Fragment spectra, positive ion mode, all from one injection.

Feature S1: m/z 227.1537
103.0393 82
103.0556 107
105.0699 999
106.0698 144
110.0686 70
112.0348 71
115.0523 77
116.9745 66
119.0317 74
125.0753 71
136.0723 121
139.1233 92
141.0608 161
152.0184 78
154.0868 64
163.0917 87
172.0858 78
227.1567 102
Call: Ion C15H19N2+, likely [M+H]+ of C15H18N2; structure open. RT 167 s.
Annotated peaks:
- 103.0556: C8H7+
- 105.0699: C8H9+
- 139.1233: C8H15N2+
- 227.1567: precursor

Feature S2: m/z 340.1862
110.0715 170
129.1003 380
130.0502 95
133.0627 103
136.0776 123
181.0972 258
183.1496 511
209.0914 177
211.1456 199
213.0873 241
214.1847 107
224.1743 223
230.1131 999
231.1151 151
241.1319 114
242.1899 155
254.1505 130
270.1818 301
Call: Tentative composition C16H26N3O5+. A better scan would help confirm this. RT 166 s.
Annotated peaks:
- 110.0715: C5H8N3+
- 130.0502: C5H8NO3+
- 181.0972: C9H13N2O2+
- 183.1496: C10H19N2O+
- 209.0914: C10H13N2O3+
- 211.1456: C11H19N2O2+
- 213.0873: C9H13N2O4+
- 224.1743: C12H22N3O+
- 230.1131: C9H16N3O4+
- 254.1505: C12H20N3O3+
- 270.1818: C13H24N3O3+

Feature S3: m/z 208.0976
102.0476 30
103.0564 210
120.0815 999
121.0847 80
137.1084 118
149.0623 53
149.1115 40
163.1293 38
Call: [M+H]+ of C11H13NO3, probably N-acetylphenylalanine, CC(=O)NC(Cc1ccccc1)C(=O)O. Likely class: Carboxylic acids and derivatives. A better scan would help confirm this. RT 172 s.
Annotated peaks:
- 120.0815: C8H10N+ phenylalanine immonium
Candidates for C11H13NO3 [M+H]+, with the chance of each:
- N-acetylphenylalanine, CC(=O)NC(Cc1ccccc1)C(=O)O (0.76)
- not listed (0.24)

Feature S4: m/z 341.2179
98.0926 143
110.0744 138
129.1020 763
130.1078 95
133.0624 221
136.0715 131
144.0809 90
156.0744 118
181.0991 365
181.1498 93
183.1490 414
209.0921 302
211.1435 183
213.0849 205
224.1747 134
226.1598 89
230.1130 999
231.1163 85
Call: Ranked ion formulas (unconfirmed): C16H29N4O4+ 0.18. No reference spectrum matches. RT 166 s.

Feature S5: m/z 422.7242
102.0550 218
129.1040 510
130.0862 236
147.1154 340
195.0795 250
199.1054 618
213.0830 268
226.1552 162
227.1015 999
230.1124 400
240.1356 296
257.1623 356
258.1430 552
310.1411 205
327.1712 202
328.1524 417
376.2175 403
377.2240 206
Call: Small ions: 129.1040 C6H13N2O+, 102.0550 C4H8NO2+. No confident formula. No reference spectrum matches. RT 149 s.

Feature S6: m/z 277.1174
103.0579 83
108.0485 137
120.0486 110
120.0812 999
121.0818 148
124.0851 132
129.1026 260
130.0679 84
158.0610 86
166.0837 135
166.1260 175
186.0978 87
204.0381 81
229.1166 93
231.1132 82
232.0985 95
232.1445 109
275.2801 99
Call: Tentative composition C14H17N2O4+. Likely class: Carboxylic acids and derivatives. RT 164 s.
Annotated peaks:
- 120.0812: C8H10N+
- 129.1026: C6H13N2O+
- 158.0610: C10H8NO+
- 231.1132: C13H15N2O2+
- 232.0985: C13H14NO3+
Candidates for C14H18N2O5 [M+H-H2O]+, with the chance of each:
- Glutamylphenylalanine, NC(CCC(=O)NC(Cc1ccccc1)C(=O)O)C(=O)O (0.26)
- not listed (0.74)

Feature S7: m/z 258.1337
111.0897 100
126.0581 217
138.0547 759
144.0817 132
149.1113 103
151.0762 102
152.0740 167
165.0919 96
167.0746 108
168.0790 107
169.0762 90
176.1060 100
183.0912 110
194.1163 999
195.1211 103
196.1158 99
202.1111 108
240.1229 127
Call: Tentative composition C12H20NO5+. RT 172 s.
Annotated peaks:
- 138.0547: C7H8NO2+
- 144.0817: C10H10N+
- 151.0762: C9H11O2+
- 165.0919: C10H13O2+
- 176.1060: C11H14NO+
- 194.1163: C11H16NO2+
- 240.1229: C12H18NO4+

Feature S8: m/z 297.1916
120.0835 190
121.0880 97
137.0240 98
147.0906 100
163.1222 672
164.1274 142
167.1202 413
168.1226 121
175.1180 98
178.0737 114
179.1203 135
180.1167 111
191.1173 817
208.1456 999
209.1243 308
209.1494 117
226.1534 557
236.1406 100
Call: Tentative composition C14H25N4O3+. A better scan would help confirm this. RT 75 s.
Annotated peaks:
- 137.0240: C7H5O3+
- 147.0906: C9H11N2+
- 163.1222: C10H15N2+
- 175.1180: C6H15N4O2+
- 191.1173: C11H15N2O+
- 208.1456: C11H18N3O+
- 236.1406: C12H18N3O2+

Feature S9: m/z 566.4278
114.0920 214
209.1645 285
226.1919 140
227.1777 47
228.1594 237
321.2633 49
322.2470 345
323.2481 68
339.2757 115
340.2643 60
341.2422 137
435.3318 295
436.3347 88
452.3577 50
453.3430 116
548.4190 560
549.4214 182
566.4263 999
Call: Ion C30H56N5O5+, likely [M+H]+ of C30H55N5O5; structure open. RT 196 s.
Annotated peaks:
- 114.0920: C6H12NO+
- 209.1645: C12H21N2O+
- 226.1919: C12H24N3O+
- 227.1777: C12H23N2O2+
- 228.1594: C12H22NO3+
- 339.2757: C18H35N4O2+
- 341.2422: C18H33N2O4+
- 435.3318: C24H43N4O3+
- 452.3577: C24H46N5O3+
- 453.3430: C24H45N4O4+
- 548.4190: C30H54N5O4+
- 566.4263: precursor
Candidates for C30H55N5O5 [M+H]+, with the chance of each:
- O=C1CCCCCNC(=O)CCCCCNC(=O)CCCCCNC(=O)CCCCCNC(=O)CCCCCN1 (0.45)
- not listed (0.55)

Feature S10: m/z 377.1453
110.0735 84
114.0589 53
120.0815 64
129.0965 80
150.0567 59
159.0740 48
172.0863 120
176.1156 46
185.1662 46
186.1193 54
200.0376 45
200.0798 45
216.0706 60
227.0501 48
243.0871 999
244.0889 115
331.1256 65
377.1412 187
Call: [M+H]+ of C17H20N4O6; best candidate, uncertain: Riboflavin, Cc1cc2nc3c(=O)[nH]c(=O)nc-3n(CC(O)C(O)C(O)CO)c2cc1C. Likely class: Pteridines and derivatives. RT 158 s.
Annotated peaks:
- 120.0815: C8H10N+
- 150.0567: C8H8NO2+
- 172.0863: C10H10N3+
Candidates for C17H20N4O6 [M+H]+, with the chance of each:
- Riboflavin, Cc1cc2nc3c(=O)[nH]c(=O)nc-3n(CC(O)C(O)C(O)CO)c2cc1C (0.58)
- Cc1ccc2c(nc3c(=O)[nH]c(=O)nc-3n2CC(O)C(O)C(O)CO)c1C (0.07)
- not listed (0.35)

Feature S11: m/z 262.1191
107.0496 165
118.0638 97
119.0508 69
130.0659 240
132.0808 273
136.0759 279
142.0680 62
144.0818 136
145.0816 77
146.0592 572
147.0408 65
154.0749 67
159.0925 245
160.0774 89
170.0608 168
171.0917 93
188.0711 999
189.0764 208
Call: Tentatively Glycyl-tryptophan, NCC(=O)NC(Cc1c[nH]c2ccccc12)C(=O)O or a related isomer (C13H15N3O3, [M+H]+). Likely class: Carboxylic acids and derivatives. RT 92 s.
Annotated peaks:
- 107.0496: C7H7O+
- 119.0508: C8H7O+
- 130.0659: C9H8N+
- 132.0808: C9H10N+
- 136.0759: C8H10NO+
- 144.0818: C10H10N+
- 146.0592: C9H8NO+
- 159.0925: C10H11N2+
- 160.0774: C10H10NO+
- 170.0608: C11H8NO+
- 171.0917: C11H11N2+
- 188.0711: C11H10NO2+
Candidates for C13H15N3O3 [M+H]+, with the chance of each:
- Glycyl-tryptophan, NCC(=O)NC(Cc1c[nH]c2ccccc12)C(=O)O (0.70)
- not listed (0.30)

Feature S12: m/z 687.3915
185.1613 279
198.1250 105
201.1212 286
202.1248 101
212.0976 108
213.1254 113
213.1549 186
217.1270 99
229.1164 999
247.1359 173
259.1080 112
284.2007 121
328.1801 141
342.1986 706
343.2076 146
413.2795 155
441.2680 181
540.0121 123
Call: Ion C31H55N6O11+, likely [M+H]+ of C31H54N6O11; structure open. A better scan would help confirm this. RT 185 s.
Annotated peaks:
- 198.1250: C9H16N3O2+
- 213.1254: C10H17N2O3+
- 229.1164: C5H17N4O6+
- 259.1080: C14H15N2O3+
- 284.2007: C19H26NO+

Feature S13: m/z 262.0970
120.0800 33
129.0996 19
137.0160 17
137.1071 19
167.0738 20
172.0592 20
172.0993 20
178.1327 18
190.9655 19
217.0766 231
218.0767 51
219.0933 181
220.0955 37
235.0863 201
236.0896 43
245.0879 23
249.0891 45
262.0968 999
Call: Ion C16H12N3O+, likely [M+H]+ of C16H11N3O; structure open. RT 173 s.
Annotated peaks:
- 217.0766: C15H9N2+
- 219.0933: C15H11N2+
- 235.0863: C15H11N2O+
- 262.0968: precursor

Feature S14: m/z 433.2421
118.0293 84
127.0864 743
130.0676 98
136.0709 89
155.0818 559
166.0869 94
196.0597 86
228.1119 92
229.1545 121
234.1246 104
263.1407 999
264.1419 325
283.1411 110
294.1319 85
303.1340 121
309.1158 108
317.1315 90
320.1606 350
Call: Tentative composition C22H33N4O5+. A better scan would help confirm this. RT 193 s.
Annotated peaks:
- 118.0293: C7H4NO+
- 127.0864: C6H11N2O+
- 136.0709: C3H10N3O3+
- 155.0818: C7H11N2O2+
- 166.0869: C9H12NO2+
- 229.1545: C11H21N2O3+
- 234.1246: C12H16N3O2+
- 263.1407: C14H19N2O3+
- 283.1411: C12H19N4O4+
- 294.1319: C15H20NO5+
- 303.1340: C16H19N2O4+
- 320.1606: C16H22N3O4+
Candidates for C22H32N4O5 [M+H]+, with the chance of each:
- CC(N)C(=O)NC(C(=O)N1CCCC1C(=O)NC(Cc1ccccc1)C(=O)O)C(C)C (0.13)
- CCC(C)C(N)C(=O)NCC(=O)N1CCCC1C(=O)NC(Cc1ccccc1)C(=O)O (in silico) (0.03)
- not listed (0.84)

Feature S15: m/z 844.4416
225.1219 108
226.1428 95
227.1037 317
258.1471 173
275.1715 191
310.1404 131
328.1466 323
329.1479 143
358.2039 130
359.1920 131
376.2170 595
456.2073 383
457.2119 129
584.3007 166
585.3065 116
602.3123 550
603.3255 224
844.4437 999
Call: Tentative composition C36H62N9O14+. RT 149 s.

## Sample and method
Organism or sample type: Bacillus subtilis
Acquired on: maXis
Genotype: morphotype T
Strain: EA-CB0015
Study: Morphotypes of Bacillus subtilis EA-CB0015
